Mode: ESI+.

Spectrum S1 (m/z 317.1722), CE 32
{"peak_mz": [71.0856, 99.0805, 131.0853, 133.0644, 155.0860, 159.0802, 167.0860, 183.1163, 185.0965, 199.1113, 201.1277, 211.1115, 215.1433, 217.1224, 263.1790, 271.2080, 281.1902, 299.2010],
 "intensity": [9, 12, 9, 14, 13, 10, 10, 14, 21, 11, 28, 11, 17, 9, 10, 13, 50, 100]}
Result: Composition C17H26NaO4+; not identified further. Another ion of the same compound would help confirm this. The spectrum may be mixed. Observed at 12.9 min.

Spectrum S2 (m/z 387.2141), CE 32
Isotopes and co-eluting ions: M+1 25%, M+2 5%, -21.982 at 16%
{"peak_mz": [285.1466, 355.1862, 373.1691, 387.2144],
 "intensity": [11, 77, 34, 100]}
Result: Ion formula probably C21H32NaO5+. This scan alone may not settle the call. Observed at 12.9 min.

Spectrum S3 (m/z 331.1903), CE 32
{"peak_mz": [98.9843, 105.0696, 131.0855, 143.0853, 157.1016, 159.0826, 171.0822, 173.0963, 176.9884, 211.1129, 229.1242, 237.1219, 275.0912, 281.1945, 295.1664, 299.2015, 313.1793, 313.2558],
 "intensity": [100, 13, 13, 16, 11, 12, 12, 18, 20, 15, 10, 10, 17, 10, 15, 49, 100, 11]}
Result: Ion formula probably C20H27O4+. The spectrum may be mixed. Observed at 12.9 min.

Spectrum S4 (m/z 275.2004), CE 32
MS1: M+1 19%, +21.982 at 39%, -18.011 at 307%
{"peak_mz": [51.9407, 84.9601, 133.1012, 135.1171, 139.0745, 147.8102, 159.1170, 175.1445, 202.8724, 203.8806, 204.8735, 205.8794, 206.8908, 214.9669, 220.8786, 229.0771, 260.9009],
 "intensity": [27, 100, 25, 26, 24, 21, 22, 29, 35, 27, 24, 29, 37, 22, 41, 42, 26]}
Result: Composition C18H27O2+; not identified further. This scan alone may not settle the call. Observed at 12.9 min.

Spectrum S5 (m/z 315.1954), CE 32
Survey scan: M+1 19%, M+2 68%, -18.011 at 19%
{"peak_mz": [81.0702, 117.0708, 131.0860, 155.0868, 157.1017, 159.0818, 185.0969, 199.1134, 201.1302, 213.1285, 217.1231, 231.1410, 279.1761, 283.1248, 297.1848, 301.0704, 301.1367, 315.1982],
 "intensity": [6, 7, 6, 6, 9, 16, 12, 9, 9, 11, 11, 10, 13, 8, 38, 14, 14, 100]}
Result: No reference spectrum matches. No formula scored well. Mass differences fit H2O to 297.1848. Low-mass fragments fit 157.1017 C12H13+, 131.0860 C10H11+, 81.0702 C6H9+. Observed at 12.9 min.

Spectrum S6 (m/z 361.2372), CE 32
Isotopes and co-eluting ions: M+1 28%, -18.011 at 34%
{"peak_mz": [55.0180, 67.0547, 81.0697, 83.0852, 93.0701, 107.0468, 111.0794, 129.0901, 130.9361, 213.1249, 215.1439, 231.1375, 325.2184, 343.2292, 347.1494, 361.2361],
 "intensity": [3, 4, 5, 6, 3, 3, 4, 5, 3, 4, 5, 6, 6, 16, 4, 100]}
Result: Composition C22H33O4+; not identified further. Observed at 12.9 min.

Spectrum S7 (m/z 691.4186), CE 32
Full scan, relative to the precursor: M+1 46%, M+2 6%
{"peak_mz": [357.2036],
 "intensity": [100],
 "label": ["C20H30NaO4+"]}
Result: Ion formula probably C40H60NaO8+. Estimated probability 0.85. Observed at 12.9 min.

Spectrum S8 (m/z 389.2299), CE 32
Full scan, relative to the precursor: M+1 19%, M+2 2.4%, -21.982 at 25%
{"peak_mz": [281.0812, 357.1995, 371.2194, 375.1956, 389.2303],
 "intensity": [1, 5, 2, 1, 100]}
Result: Ion formula probably C21H34NaO5+. This scan alone may not settle the call. Observed at 12.9 min.

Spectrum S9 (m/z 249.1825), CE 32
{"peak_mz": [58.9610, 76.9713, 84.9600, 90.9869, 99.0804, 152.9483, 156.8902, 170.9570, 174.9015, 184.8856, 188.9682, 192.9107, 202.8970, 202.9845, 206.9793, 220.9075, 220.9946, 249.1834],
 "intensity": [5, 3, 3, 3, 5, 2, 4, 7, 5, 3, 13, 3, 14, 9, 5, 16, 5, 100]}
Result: Likely inorganic or metal-containing ion. Estimated probability 0.80. The spectrum may be mixed. Observed at 12.9 min.

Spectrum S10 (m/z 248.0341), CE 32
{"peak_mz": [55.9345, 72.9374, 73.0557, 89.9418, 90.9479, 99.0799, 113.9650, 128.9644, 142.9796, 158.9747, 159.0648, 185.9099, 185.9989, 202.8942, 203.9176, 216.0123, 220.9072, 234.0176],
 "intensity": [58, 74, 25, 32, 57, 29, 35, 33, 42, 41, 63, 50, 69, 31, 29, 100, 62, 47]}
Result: Likely inorganic or metal-containing ion. Estimated probability 0.80. Observed at 12.9 min.

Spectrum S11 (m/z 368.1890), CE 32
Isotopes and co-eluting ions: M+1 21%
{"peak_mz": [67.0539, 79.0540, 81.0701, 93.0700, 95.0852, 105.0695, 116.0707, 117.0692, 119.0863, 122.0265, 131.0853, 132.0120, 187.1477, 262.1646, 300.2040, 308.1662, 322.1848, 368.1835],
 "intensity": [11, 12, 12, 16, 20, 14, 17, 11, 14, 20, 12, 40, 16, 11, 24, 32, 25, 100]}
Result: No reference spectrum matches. No formula scored well. Mass differences fit CH2O2 to 322.1848. Low-mass fragments fit 131.0853 C10H11+, 116.0707 C5H10NO2+, 105.0695 C8H9+, 95.0852 C7H11+, 93.0700 C7H9+, 81.0701 C6H9+, 79.0540 C6H7+, 67.0539 C5H7+. Observed at 12.9 min.

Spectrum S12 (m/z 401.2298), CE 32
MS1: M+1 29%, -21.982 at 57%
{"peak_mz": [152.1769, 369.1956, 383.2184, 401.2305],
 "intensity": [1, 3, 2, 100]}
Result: Ion formula probably C22H34NaO5+. Observed at 12.8 min.

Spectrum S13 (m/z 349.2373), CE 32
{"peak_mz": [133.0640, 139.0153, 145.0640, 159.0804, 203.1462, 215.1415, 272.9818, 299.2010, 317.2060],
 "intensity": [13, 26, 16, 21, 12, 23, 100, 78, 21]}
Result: Composition C21H33O4+; not identified further. This scan alone may not settle the call. The spectrum may be mixed. Observed at 12.9 min.

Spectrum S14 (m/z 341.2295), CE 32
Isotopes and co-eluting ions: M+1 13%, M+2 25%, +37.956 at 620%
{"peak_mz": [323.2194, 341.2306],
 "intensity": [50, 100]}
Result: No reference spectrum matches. Formula candidates: C17H34NaO5+ 0.22. Mass differences fit H2O to 323.2194. Observed at 12.9 min.

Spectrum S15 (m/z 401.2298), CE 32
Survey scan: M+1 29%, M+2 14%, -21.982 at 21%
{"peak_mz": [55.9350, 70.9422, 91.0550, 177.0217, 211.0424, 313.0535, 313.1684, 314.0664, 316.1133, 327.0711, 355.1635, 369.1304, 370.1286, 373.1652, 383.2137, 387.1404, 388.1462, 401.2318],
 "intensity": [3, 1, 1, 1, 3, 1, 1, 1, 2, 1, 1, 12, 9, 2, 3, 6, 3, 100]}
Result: Ion formula probably C22H34NaO5+. This scan alone may not settle the call. Observed at 12.9 min.

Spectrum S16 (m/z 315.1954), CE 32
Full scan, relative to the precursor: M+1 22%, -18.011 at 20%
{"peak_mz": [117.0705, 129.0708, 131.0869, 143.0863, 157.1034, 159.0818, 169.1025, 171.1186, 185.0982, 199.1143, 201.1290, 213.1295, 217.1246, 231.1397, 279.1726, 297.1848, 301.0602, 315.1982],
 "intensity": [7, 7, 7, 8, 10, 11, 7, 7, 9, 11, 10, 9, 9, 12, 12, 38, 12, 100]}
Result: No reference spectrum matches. No formula scored well. Mass differences fit H2O to 297.1848. Low-mass fragments fit 117.0705 C9H9+. Observed at 12.8 min.

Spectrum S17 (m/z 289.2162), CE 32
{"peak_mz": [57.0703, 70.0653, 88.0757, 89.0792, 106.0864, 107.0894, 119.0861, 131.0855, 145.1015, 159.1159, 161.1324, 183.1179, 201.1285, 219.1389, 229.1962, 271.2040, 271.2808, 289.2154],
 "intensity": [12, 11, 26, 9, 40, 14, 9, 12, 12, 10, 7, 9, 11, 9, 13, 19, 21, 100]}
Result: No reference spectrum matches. No formula scored well. Mass differences fit C2H4O2 to 229.1962. Low-mass fragments fit 161.1324 C12H17+, 145.1015 C11H13+, 131.0855 C10H11+, 119.0861 C9H11+, 88.0757 C4H10NO+, 70.0653 C4H8N+, 57.0703 C4H9+. The spectrum may be mixed. Observed at 12.8 min.

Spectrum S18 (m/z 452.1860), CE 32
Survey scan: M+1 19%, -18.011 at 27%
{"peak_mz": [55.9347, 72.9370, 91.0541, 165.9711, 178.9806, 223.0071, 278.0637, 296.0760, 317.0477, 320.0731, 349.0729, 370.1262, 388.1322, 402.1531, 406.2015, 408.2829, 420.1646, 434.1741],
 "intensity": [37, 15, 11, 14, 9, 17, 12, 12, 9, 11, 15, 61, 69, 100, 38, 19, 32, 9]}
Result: Reads as iron adduct ion (FeC17H37N4O4Cl+). This scan alone may not settle the call. Estimated probability 0.74. Observed at 12.8 min.

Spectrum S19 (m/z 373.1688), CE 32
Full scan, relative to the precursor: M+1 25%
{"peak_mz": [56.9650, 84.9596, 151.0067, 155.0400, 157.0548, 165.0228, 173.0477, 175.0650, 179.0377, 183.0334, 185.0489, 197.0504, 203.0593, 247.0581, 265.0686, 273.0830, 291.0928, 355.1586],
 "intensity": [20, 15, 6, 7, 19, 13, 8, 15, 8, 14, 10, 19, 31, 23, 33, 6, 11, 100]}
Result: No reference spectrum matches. Formula candidates: C19H25N4O2S+ 0.14. Mass differences fit H2O to 355.1586. Observed at 12.9 min.

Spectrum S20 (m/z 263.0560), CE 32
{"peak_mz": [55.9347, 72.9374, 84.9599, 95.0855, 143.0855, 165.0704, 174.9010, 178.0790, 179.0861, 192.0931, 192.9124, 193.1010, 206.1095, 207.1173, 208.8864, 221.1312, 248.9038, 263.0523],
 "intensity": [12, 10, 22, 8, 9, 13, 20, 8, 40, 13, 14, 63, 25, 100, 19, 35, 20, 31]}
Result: Likely inorganic or metal-containing ion. This scan alone may not settle the call. Estimated probability 0.78. The spectrum may be mixed. Observed at 12.9 min.

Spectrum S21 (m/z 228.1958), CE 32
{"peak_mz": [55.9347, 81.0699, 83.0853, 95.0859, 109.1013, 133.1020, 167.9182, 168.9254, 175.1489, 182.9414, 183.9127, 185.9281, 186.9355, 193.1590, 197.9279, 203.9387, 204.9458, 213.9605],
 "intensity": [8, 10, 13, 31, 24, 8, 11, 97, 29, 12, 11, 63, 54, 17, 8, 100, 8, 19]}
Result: Ion formula probably C13H26NO2+. This spectrum alone may not be enough to confirm it. Some main peaks are unassigned, so the spectrum may be mixed. The spectrum may be mixed. Observed at 12.9 min.

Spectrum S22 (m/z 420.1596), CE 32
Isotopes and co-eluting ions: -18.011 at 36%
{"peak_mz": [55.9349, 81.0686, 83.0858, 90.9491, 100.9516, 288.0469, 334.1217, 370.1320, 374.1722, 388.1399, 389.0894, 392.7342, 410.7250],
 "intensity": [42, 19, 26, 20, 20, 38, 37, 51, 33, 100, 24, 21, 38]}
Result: Reads as iron adduct ion (FeC18H35NO4Cl+). This scan alone may not settle the call. Estimated probability 0.81. Observed at 12.9 min.

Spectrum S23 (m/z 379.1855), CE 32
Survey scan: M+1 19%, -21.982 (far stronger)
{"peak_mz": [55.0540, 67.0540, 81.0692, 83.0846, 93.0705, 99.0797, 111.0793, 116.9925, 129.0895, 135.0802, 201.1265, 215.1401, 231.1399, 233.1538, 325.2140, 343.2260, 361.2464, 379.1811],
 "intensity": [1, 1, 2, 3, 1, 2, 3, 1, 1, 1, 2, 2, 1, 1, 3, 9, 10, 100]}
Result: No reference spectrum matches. No formula scored well. Low-mass fragments fit 135.0802 C9H11O+, 93.0705 C7H9+, 67.0540 C5H7+, 55.0540 C4H7+. Observed at 12.9 min.

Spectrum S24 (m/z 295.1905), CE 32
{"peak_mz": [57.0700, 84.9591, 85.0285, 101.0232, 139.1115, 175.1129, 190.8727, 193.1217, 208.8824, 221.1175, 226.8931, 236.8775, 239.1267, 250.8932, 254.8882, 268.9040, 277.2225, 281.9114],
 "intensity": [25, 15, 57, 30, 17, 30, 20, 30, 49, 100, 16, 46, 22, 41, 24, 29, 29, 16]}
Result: Ion C17H27O4+, likely [M+H]+ of C17H26O4; structure open. The spectrum may be mixed. Observed at 12.8 min.

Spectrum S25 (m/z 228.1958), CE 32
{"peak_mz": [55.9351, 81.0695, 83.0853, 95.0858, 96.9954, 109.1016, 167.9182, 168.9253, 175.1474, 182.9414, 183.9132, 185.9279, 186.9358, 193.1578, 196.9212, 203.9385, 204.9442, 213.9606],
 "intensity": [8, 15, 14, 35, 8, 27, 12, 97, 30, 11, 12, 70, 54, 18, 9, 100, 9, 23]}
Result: Ion formula probably C13H26NO2+. This spectrum alone may not be enough to confirm it. Some main peaks are unassigned, so the spectrum may be mixed. The spectrum may be mixed. Observed at 12.8 min.

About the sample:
Organism or sample type: Homo sapiens
Mass spectrometer: Thermo Q Exactive HF-X Orbitrap
Study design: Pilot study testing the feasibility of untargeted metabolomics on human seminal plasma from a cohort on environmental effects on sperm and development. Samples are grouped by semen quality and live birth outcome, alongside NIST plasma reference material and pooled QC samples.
Sample metadata: material: seminal plasma; birth outcome: Not-live birth; clinical group: low semen quality; seminal quality: LSQ
Project: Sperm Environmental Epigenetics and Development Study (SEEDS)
